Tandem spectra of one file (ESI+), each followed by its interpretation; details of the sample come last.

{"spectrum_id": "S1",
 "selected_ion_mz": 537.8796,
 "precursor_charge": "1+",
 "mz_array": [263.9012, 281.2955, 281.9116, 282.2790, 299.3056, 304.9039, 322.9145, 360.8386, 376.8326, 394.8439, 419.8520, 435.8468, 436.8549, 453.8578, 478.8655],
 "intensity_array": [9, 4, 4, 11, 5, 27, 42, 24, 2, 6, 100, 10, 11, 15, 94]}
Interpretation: Likely inorganic or metal-containing ion. Confidence 0.80. It comes off at 5159 s.

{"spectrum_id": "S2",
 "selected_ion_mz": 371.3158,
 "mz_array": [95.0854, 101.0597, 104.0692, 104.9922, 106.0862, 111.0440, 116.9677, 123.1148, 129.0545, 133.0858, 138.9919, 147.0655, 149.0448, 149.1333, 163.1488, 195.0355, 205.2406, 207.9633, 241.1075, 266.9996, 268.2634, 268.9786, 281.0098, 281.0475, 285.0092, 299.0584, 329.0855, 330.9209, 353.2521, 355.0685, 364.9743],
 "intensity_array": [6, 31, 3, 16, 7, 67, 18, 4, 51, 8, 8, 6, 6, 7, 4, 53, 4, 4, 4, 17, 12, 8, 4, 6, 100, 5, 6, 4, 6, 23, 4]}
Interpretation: Ion formula C22H43O4+; adduct and structure open. It comes off at 5165 s.

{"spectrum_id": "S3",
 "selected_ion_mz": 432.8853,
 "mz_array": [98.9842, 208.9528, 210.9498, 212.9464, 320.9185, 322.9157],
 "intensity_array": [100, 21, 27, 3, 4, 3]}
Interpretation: Likely inorganic or metal-containing ion. Confidence 0.80. It comes off at 5170 s.

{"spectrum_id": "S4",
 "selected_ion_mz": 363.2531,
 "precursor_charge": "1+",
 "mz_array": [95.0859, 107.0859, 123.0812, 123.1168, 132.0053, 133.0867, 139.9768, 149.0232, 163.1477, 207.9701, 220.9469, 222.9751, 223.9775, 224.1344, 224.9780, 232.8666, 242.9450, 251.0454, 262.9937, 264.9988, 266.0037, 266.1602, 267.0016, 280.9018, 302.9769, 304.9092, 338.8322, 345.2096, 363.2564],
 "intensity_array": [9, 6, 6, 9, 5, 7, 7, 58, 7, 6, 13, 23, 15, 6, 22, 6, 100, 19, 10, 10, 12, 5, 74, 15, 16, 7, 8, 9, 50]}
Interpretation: Ion formula probably C22H35O4+. Some main peaks are unassigned, so the spectrum may be mixed. It comes off at 5174 s.

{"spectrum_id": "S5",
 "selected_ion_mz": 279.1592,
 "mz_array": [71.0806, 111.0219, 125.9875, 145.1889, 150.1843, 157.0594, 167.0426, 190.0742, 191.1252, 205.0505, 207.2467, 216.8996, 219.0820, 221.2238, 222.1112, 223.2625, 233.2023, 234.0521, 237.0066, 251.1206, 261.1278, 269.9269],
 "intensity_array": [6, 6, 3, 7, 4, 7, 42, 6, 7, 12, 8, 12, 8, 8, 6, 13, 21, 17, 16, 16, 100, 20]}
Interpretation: Ion formula C16H23O4+; adduct and structure open. This scan alone may not settle the call. It comes off at 5178 s.

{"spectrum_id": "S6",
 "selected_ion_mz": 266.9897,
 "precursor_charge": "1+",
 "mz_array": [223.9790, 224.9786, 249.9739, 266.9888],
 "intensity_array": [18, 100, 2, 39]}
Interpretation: Likely inorganic or metal-containing ion. Confidence 0.80. It comes off at 5186 s.

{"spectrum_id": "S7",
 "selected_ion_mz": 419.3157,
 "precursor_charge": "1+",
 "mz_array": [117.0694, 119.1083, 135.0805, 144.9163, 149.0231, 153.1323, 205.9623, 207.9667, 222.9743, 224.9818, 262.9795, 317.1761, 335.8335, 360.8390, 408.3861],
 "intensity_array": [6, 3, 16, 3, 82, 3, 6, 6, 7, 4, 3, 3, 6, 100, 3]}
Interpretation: Ion formula probably C26H43O4+. This scan alone may not settle the call. It comes off at 5194 s.

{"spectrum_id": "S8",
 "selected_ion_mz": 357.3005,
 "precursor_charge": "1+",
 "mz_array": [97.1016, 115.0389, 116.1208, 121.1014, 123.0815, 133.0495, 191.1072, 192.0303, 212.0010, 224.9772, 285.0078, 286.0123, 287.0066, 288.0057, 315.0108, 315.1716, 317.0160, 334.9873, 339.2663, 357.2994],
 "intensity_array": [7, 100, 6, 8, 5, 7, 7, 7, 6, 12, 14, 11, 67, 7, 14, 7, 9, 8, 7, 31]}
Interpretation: C21H41O4+; most likely C21H40O4 as [M+H]+. No structure assigned. It comes off at 5201 s.

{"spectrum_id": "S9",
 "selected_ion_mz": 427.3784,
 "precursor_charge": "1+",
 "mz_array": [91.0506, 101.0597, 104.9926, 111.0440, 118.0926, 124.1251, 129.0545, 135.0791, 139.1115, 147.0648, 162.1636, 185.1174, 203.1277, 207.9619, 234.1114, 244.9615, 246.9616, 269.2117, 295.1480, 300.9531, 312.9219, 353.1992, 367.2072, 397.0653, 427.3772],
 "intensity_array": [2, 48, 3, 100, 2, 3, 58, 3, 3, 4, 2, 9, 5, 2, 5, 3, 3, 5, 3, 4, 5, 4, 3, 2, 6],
 "annotation": ["", "C5H9O2+", "", "C6H7O2+", "", "", "C6H9O3+", "", "", "C6H11O4+", "", "C10H17O3+", "C10H19O4+", "", "", "", "", "C16H29O3+", "", "", "", "", "", "", "C26H51O4+ precursor"]}
Interpretation: C26H51O4+; most likely C26H50O4 as [M+H]+. No structure assigned. Confidence 0.97. It comes off at 5202 s.
Possible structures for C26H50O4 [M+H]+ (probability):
- bis(8-methylnonyl) hexanedioate, CC(C)CCCCCCCOC(=O)CCCCC(=O)OCCCCCCCC(C)C (0.21)
- didecyl hexanedioate, CCCCCCCCCCOC(=O)CCCCC(=O)OCCCCCCCCCC (0.08)
- bis(5-methyl-2-propan-2-ylhexyl) hexanedioate, CC(C)CCC(COC(=O)CCCCC(=O)OCC(CCC(C)C)C(C)C)C(C)C (0.03)
- other (0.68)

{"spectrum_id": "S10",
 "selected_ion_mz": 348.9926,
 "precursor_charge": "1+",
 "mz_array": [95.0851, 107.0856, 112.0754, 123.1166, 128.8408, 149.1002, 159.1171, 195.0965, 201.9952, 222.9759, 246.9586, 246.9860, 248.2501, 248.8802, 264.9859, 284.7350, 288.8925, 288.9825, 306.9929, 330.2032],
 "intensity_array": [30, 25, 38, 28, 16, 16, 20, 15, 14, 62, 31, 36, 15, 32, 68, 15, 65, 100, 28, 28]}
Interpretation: Likely inorganic or metal-containing ion. Confidence 0.80. It comes off at 5212 s.

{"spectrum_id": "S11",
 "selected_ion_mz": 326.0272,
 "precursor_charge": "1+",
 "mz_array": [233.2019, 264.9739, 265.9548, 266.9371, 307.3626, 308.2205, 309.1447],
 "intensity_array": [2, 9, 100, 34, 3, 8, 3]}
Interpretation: Likely inorganic or metal-containing ion. Confidence 0.80. It comes off at 5217 s.

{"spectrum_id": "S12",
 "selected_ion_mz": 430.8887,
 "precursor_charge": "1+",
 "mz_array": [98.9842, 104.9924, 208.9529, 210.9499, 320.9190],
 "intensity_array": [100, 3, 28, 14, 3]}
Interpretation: Likely inorganic or metal-containing ion. Confidence 0.80. It comes off at 5217 s.

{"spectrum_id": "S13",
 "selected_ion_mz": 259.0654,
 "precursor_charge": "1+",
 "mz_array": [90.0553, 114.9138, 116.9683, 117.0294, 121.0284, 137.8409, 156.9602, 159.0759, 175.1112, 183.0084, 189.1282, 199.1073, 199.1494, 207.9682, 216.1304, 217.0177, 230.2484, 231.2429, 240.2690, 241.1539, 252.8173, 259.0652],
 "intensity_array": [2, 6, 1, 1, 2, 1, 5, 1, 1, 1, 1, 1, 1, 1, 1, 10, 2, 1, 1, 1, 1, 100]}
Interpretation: Precursor loses C3H6 to 217.0177. Fragments with one fitting formula: 159.0759 C6H11N2O3+. It comes off at 5224 s.

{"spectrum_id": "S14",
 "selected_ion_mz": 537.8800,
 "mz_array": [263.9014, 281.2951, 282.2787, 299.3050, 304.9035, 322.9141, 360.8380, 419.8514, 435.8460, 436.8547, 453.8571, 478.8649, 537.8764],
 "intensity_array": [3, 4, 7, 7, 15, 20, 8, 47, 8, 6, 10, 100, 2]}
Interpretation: Likely inorganic or metal-containing ion. Confidence 0.80. It comes off at 5227 s.

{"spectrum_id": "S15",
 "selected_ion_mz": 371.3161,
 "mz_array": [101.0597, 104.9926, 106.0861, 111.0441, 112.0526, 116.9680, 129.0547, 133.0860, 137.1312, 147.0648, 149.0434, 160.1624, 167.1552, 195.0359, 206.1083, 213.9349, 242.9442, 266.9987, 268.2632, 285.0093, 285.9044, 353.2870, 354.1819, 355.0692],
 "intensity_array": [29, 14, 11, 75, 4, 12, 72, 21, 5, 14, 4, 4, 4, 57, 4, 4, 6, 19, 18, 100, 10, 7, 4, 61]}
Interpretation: Ion formula C22H43O4+; adduct and structure open. It comes off at 5230 s.

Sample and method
Sample origin: Homo sapiens
Instrument: LTQ Orbitrap Velos
Study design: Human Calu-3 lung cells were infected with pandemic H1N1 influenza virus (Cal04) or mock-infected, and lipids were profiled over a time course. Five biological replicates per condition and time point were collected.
Material: cultured lung cells, lipid extract
Extract: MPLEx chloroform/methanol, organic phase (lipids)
Strain: Calu-3
Treatment: pandemic H1N1 influenza virus (Cal04)
Time: 7 h
Method: lipidomics LC-MS/MS, positive mode, C18 column, LTQ Orbitrap Velos
Dataset: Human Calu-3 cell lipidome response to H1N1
